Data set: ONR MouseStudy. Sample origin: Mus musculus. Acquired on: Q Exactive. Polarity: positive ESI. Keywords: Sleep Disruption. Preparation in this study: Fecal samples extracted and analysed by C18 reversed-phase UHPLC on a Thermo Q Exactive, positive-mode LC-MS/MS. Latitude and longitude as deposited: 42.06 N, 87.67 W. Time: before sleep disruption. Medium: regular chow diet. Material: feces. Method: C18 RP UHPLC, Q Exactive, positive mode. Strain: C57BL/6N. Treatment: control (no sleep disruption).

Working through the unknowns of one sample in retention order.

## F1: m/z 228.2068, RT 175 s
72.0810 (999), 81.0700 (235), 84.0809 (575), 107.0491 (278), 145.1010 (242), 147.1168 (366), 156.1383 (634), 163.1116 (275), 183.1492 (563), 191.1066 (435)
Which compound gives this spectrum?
The ion is C12H26N3O+. A better scan would help confirm this. Confidence 0.94.
Assigned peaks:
  72.0810 = C4H10N+ loss of C8H16N2O
  81.0700 = C6H9+ loss of C6H17N3O
  84.0809 = C5H10N+ loss of C7H16N2O
  107.0491 = C7H7O+ loss of C5H19N3
  156.1383 = C9H18NO+ loss of C3H8N2
  183.1492 = C10H19N2O+ loss of C2H7N

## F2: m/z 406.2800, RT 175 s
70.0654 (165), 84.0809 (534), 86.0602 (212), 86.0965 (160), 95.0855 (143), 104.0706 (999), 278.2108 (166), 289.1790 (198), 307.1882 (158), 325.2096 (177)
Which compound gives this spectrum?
Formula candidates: C20H40NO7+ 0.59. Assuming C20H40NO7+: fragments: 307.1882 C18H27O4+, 289.1790 C18H25O3+, 278.2108 C17H28NO2+, 95.0855 C7H11+.

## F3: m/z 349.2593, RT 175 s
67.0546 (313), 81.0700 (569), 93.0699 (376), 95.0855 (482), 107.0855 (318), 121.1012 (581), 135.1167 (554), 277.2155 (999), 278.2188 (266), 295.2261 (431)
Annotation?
Small ions: 135.1167 C10H15+, 107.0855 C8H11+, 95.0855 C7H11+, 93.0699 C7H9+, 81.0700 C6H9+, 67.0546 C5H7+.

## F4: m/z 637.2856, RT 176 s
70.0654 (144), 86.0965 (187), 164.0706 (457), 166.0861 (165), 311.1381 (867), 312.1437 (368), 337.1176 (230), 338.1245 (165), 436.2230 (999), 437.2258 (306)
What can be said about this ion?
Ion C33H41N4O9+, likely [M+H]+ of C33H40N4O9; structure open. Confidence 0.77.
Assigned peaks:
  70.0654 = C4H8N+
  86.0965 = C5H12N+
  164.0706 = C9H10NO2+
  166.0861 = C9H12NO2+
  311.1381 = C18H19N2O3+
  337.1176 = C19H17N2O4+
  338.1245 = C16H20NO7+
  436.2230 = C25H30N3O4+

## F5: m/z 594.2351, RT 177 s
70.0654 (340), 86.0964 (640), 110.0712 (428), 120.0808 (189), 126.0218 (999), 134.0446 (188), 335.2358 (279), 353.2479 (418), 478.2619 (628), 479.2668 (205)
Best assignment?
Tentative composition C26H44NO10S2+. Likely class: Steroids and steroid derivatives. A better scan would help confirm this. Confidence 0.85.
Assigned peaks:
  70.0654 = C4H8N+
  86.0964 = C5H12N+
  120.0808 = C8H10N+
  126.0218 = C2H8NO3S+
  134.0446 = C4H8NO4+
  335.2358 = C24H31O+
  353.2479 = C24H33O2+
  478.2619 = C22H40NO10+ loss of C4H4S2

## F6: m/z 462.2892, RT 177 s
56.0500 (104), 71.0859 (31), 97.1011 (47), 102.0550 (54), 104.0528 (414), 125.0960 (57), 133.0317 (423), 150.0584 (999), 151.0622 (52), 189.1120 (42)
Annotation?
Tentative composition C23H44NO6S+. Confidence 0.72.
Assigned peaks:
  56.0500 = C3H6N+
  97.1011 = C7H13+
  102.0550 = C4H8NO2+
  104.0528 = C4H10NS+
  125.0960 = C8H13O+
  133.0317 = C5H9O2S+
  150.0584 = C5H12NO2S+
  189.1120 = C9H17O4+

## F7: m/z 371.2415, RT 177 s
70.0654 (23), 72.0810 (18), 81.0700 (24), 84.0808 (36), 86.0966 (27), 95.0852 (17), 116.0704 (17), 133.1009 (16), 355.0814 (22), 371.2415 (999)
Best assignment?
Small ions: 116.0704 C5H10NO2+, 95.0852 C7H11+, 86.0966 C5H12N+, 84.0808 C5H10N+, 81.0700 C6H9+, 72.0810 C4H10N+, 70.0654 C4H8N+.

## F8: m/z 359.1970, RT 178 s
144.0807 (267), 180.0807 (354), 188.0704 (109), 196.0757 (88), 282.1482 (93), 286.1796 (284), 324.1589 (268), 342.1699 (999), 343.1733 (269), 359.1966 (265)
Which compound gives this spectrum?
Ion C20H27N2O4+, likely [M+H]+ of C20H26N2O4; structure open. Confidence 0.87.
Ranked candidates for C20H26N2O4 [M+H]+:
  17% O=C(O)CCCCCCCC1NC(C(=O)O)Cc2c1[nH]c1ccccc21 (in silico)
  83% none of these
Assigned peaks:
  144.0807 = C10H10N+
  180.0807 = C13H10N+ loss of C7H17NO4
  188.0704 = C11H10NO2+ loss of C9H17NO2
  196.0757 = C13H10NO+ loss of C7H17NO3
  282.1482 = C18H20NO2+ loss of C2H7NO2
  286.1796 = C18H24NO2+ loss of C2H3NO2
  324.1589 = C20H22NO3+ loss of H2O + NH3
  342.1699 = C20H24NO4+ loss of NH3
  359.1966 = precursor
